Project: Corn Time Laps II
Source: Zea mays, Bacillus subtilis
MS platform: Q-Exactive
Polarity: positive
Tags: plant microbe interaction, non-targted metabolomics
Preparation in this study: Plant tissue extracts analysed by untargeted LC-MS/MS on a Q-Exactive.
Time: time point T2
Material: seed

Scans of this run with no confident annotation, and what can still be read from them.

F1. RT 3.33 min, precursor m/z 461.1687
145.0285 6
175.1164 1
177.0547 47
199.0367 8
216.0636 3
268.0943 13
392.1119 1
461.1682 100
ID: Likely formula C24H26N2O6 ([M+Na]+, ion C24H26N2NaO6+). Estimated probability 0.79.
Peaks:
461.1682 precursor
268.0943 C14H15NNaO3+
216.0636 C10H11NNaO3+
199.0367 C10H8NaO3+
177.0547 C10H9O3+
145.0285 C9H5O2+
Candidates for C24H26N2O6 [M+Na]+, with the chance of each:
COc1cc(C=CC(=O)NCC=CCNC(=O)C=Cc2ccc(O)c(OC)c2)ccc1O (in silico) 0.10
COc1cc(C=CC(=O)NC2CCC2NC(=O)C=Cc2ccc(O)c(OC)c2)ccc1O (in silico) 0.05
COc1ccc(C=CC(=O)NC2CC(NC(=O)C=Cc3ccc(OC)c(O)c3)C2)cc1O 0.04
COc1cc(C=CC(=O)N2CCN(C(=O)C=Cc3ccc(O)c(OC)c3)CC2)ccc1O 0.03
something else 0.78

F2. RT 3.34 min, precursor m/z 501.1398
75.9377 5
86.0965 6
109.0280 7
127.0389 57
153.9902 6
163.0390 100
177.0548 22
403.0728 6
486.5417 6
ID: Ion formula probably C25H25O11+. Estimated probability 0.73.
Peaks:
177.0548 C10H9O3+
163.0390 C9H7O3+
127.0389 C6H7O3+
109.0280 C6H5O2+

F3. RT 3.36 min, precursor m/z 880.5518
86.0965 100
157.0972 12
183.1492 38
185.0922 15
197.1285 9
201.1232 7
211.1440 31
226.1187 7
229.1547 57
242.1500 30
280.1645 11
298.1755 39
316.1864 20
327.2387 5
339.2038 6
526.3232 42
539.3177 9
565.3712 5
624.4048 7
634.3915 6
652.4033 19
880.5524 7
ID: Ion formula probably C42H74N9O11+. Estimated probability 0.57.
Peaks:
880.5524 precursor
327.2387 C16H31N4O3+
242.1500 C11H20N3O3+
229.1547 C11H21N2O3+
226.1187 C10H16N3O3+
211.1440 C11H19N2O2+
201.1232 C9H17N2O3+
197.1285 C10H17N2O2+
185.0922 C8H13N2O3+
183.1492 C10H19N2O+
157.0972 C7H13N2O2+
86.0965 C5H12N+

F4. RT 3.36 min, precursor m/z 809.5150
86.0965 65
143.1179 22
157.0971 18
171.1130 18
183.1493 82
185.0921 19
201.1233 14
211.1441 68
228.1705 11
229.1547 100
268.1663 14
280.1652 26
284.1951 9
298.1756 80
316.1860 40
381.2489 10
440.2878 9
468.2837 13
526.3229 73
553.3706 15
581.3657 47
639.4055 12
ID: Ion formula probably C39H69N8O10+. Estimated probability 0.56.
Peaks:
280.1652 C14H22N3O3+
268.1663 C13H22N3O3+
229.1547 C11H21N2O3+
228.1705 C11H22N3O2+
211.1441 C11H19N2O2+
201.1233 C9H17N2O3+
185.0921 C8H13N2O3+
183.1493 C10H19N2O+
171.1130 C8H15N2O2+
157.0971 C7H13N2O2+
143.1179 C7H15N2O+
86.0965 C5H12N+

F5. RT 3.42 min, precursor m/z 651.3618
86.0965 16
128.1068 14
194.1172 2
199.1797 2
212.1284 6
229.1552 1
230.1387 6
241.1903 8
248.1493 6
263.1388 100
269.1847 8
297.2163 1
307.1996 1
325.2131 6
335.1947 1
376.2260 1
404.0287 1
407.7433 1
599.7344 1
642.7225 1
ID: Ion formula probably C32H51N4O10+. Estimated probability 0.69.
Peaks:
325.2131 C17H29N2O4+
269.1847 C14H25N2O3+
263.1388 C14H19N2O3+
248.1493 C11H22NO5+
241.1903 C13H25N2O2+
230.1387 C11H20NO4+
212.1284 C11H18NO3+
128.1068 C7H14NO+
86.0965 C5H12N+

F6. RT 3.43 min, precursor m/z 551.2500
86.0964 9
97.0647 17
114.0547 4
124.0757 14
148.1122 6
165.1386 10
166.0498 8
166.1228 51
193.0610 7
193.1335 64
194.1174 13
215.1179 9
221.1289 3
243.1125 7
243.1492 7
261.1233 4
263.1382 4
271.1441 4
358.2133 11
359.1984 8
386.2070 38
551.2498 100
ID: Ion formula probably C29H35N4O7+. Estimated probability 0.51.
Peaks:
551.2498 precursor
386.2070 C21H28N3O4+
358.2133 C20H28N3O3+
271.1441 C16H19N2O2+
263.1382 C14H19N2O3+
261.1233 C14H17N2O3+
243.1492 C15H19N2O+
243.1125 C14H15N2O2+
221.1289 C12H17N2O2+
215.1179 C13H15N2O+
194.1174 C11H16NO2+
193.1335 C11H17N2O+
193.0610 C9H9N2O3+
166.1228 C10H16NO+
166.0498 C8H8NO3+
165.1386 C10H17N2+
148.1122 C10H14N+
124.0757 C7H10NO+
114.0547 C5H8NO2+
97.0647 C6H9O+
86.0964 C5H12N+

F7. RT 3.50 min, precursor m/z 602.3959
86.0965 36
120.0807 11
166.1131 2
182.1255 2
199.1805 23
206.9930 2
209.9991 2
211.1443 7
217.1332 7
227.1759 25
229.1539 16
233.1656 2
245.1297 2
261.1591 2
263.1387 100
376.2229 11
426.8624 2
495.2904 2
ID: Low-mass fragments fit 120.0807 C8H10N+, 86.0965 C5H12N+. Possible markers: 86.0965 (leucine or isoleucine immonium).

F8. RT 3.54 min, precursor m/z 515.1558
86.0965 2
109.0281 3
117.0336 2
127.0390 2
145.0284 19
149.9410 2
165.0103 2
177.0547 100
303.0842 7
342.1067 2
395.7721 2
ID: Likely formula C26H26O11 ([M+H]+, ion C26H27O11+). Estimated probability 0.71.
Peaks:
303.0842 C16H15O6+
177.0547 C10H9O3+
145.0284 C9H5O2+
Candidates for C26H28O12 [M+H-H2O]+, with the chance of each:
COc1cc(C=CC(=O)OC2C(O)C(O)C(O)C(OC(=O)C=Cc3ccc(O)c(OC)c3)C2O)ccc1O 0.09
COc1cc(C=CC(=O)OC2C(O)C(O)C(OC(=O)C=Cc3ccc(O)c(OC)c3)C(O)C2O)ccc1O 0.06
something else 0.85

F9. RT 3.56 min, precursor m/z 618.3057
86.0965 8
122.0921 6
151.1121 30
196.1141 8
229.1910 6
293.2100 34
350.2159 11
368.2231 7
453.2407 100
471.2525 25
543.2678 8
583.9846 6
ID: Ion formula probably C28H48N3O10S+. A better scan would help confirm this. Estimated probability 0.79.
Peaks:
471.2525 C23H39N2O6S+
293.2100 C18H29O3+
229.1910 C12H25N2O2+
196.1141 C11H18NS+
151.1121 C10H15O+
122.0921 C3H12N3O2+
86.0965 C5H12N+

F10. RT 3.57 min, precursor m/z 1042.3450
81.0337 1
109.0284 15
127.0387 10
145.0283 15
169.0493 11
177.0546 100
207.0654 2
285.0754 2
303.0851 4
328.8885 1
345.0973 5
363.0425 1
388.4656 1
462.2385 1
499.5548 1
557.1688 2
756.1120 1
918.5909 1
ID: Likely formula C46H56O26 ([M+NH4]+, ion C46H60NO26+). Estimated probability 0.83.
Peaks:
345.0973 C18H17O7+
303.0851 C16H15O6+
177.0546 C10H9O3+
169.0493 C8H9O4+
145.0283 C9H5O2+
127.0387 C6H7O3+
109.0284 C6H5O2+

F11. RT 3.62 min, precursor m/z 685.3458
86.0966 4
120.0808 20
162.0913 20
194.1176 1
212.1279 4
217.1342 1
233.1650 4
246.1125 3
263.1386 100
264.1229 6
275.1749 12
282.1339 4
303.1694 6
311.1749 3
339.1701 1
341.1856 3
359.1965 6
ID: Ion formula probably C35H49N4O10+. Estimated probability 0.89.
Peaks:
359.1965 C20H27N2O4+
303.1694 C17H23N2O3+
275.1749 C16H23N2O2+
264.1229 C14H18NO4+
263.1386 C14H19N2O3+
233.1650 C14H21N2O+
162.0913 C10H12NO+
120.0808 C8H10N+

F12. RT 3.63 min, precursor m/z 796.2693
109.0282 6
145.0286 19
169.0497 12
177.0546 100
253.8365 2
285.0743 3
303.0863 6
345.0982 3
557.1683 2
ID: Likely formula C36H42O19 ([M+NH4]+, ion C36H46NO19+). Estimated probability 0.97.
Peaks:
303.0863 C16H15O6+
177.0546 C10H9O3+
169.0497 C8H9O4+
145.0286 C9H5O2+
109.0282 C6H5O2+
Candidates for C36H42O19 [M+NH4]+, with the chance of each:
Smilaside a, COc1cc(C=CC(=O)OCC2OC(CO)(OC3OC(COC(C)=O)C(OC(C)=O)C(O)C3O)C(OC(=O)C=Cc3ccc(O)c(OC)c3)C2O)ccc1O 0.13
COc1cc(C=CC(=O)OCC2OC(CO)(OC3OC(COC(C)=O)C(O)C(O)C3OC(C)=O)C(OC(=O)C=Cc3ccc(O)c(OC)c3)C2O)ccc1O 0.08
COc1cc(C=CC(=O)OCC2OC(CO)(OC3OC(COC(C)=O)C(O)C(OC(C)=O)C3O)C(OC(=O)C=Cc3ccc(O)c(OC)c3)C2O)ccc1O 0.03
something else 0.76

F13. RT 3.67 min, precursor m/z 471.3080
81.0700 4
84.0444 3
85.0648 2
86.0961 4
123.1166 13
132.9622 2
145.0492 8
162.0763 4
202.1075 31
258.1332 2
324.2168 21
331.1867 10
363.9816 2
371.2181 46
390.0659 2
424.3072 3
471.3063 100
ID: Ion formula probably C24H43N2O7+. Estimated probability 0.78.
Peaks:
471.3063 precursor
371.2181 C18H31N2O6+
331.1867 C15H27N2O6+
324.2168 C18H30NO4+
258.1332 C12H20NO5+
202.1075 C9H16NO4+
162.0763 C6H12NO4+
145.0492 C6H9O4+
123.1166 C9H15+
86.0961 C5H12N+
85.0648 C5H9O+
84.0444 C4H6NO+
81.0700 C6H9+

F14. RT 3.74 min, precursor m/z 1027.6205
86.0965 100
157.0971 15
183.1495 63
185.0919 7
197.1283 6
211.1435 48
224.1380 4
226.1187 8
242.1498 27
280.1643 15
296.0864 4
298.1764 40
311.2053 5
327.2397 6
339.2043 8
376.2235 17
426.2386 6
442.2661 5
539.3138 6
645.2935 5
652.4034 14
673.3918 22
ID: Ion formula probably C51H83N10O12+. Estimated probability 0.63.
Peaks:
327.2397 C16H31N4O3+
242.1498 C11H20N3O3+
226.1187 C10H16N3O3+
211.1435 C11H19N2O2+
197.1283 C10H17N2O2+
185.0919 C8H13N2O3+
183.1495 C10H19N2O+
157.0971 C7H13N2O2+
86.0965 C5H12N+

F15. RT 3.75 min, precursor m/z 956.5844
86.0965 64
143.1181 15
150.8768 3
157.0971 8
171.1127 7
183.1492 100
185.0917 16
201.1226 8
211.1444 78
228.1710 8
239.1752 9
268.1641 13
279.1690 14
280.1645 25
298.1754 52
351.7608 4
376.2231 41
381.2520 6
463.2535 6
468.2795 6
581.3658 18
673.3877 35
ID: Ion formula probably C48H78N9O11+. Estimated probability 0.51.
Peaks:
239.1752 C13H23N2O2+
228.1710 C11H22N3O2+
211.1444 C11H19N2O2+
201.1226 C9H17N2O3+
185.0917 C8H13N2O3+
183.1492 C10H19N2O+
171.1127 C8H15N2O2+
157.0971 C7H13N2O2+
143.1181 C7H15N2O+
86.0965 C5H12N+

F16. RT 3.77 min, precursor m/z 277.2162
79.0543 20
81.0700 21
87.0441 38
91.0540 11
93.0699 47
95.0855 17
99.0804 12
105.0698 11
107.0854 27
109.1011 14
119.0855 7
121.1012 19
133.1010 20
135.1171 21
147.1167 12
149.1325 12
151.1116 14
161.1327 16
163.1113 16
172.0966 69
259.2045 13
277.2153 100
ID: Composition C18H29O2+; not identified further. Estimated probability 1.00.
Peaks:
277.2153 precursor
259.2045 C18H27O+
163.1113 C11H15O+
161.1327 C12H17+
151.1116 C10H15O+
149.1325 C11H17+
147.1167 C11H15+
135.1171 C10H15+
133.1010 C10H13+
121.1012 C9H13+
119.0855 C9H11+
109.1011 C8H13+
107.0854 C8H11+
105.0698 C8H9+
99.0804 C6H11O+
95.0855 C7H11+
93.0699 C7H9+
91.0540 C7H7+
87.0441 C4H7O2+
81.0700 C6H9+
79.0543 C6H7+

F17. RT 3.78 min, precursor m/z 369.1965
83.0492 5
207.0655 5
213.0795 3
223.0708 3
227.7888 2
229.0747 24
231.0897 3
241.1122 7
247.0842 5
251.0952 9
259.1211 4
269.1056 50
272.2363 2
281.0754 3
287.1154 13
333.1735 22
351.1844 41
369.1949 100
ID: Candidate ion formulas, none certain: C16H35O5P2+ (score 0.14, explains 86%); C17H29N4O3S+ (score 0.09, explains 83%).

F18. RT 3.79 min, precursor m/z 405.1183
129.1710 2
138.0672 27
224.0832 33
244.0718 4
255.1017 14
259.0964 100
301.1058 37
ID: Likely formula C20H20O9 ([M+H]+, ion C20H21O9+). Estimated probability 0.71.
Peaks:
301.1058 C17H17O5+
259.0964 C15H15O4+
255.1017 C16H15O3+
224.0832 C15H12O2+•
138.0672 C8H10O2+•

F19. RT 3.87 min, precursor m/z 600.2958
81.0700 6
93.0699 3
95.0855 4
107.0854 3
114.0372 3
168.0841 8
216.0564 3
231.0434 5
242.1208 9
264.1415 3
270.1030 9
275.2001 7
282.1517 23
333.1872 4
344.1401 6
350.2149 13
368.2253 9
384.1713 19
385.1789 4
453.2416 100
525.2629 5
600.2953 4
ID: Ion formula probably C28H46N3O9S+. A better scan would help confirm this. Estimated probability 0.59.
Peaks:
600.2953 precursor
525.2629 C26H41N2O7S+
282.1517 C15H24NO2S+
275.2001 C18H27O2+
270.1030 C18H12N3+
242.1208 C12H20NO2S+
168.0841 C9H14NS+
95.0855 C7H11+
81.0700 C6H9+

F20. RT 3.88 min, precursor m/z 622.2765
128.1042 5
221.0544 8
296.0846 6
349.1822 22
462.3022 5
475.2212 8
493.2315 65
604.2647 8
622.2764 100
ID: Likely formula C28H45N3O9S ([M+Na]+, ion C28H45N3NaO9S+). A better scan would help confirm this. Estimated probability 0.80.
Peaks:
622.2764 precursor
604.2647 C28H43N3NaO8S+

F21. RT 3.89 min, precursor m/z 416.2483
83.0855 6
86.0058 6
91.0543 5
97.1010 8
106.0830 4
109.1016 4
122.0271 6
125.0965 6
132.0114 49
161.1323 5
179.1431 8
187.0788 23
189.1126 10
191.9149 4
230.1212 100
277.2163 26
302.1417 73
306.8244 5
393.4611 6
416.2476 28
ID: Ion formula probably C21H38NO5S+. A better scan would help confirm this. Estimated probability 0.51.
Peaks:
416.2476 precursor
302.1417 C14H24NO4S+
277.2163 C18H29O2+
230.1212 C11H20NO2S+
189.1126 C9H17O4+
187.0788 C9H15O2S+
179.1431 C12H19O+
161.1323 C12H17+
132.0114 C4H6NO2S+
125.0965 C8H13O+
122.0271 C3H8NO2S+
109.1016 C8H13+
97.1010 C7H13+
91.0543 C7H7+
86.0058 C3H4NS+
83.0855 C6H11+

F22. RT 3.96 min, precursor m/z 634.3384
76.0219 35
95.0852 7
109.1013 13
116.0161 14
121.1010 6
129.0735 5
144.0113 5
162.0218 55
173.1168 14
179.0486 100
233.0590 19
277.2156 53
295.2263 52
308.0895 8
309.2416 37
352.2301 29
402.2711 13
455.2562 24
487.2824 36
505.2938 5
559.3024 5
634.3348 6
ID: Ion formula probably C29H52N3O10S+. Estimated probability 0.59.
Peaks:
634.3348 precursor
559.3024 C27H47N2O8S+
505.2938 C24H45N2O7S+
352.2301 C20H34NO2S+
309.2416 C19H33O3+
295.2263 C18H31O3+
277.2156 C18H29O2+
173.1168 C9H17O3+
162.0218 C5H8NO3S+
144.0113 C5H6NO2S+
129.0735 C7H13S+
121.1010 C9H13+
116.0161 C4H6NOS+
109.1013 C8H13+
95.0852 C7H11+
76.0219 C2H6NS+
Candidates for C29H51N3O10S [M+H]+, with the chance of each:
CCCCCC(O)C(CC(=O)CCCCCCCCC(=O)OC)SCC(NC(=O)CCC(N)C(=O)O)C(=O)NCC(=O)O (in silico) 0.08
CCCCCCC(=O)CC(SCC(NC(=O)CCC(N)C(=O)O)C(=O)NCC(=O)O)C(O)CCCCCCCC(=O)OC (in silico) 0.04
something else 0.88
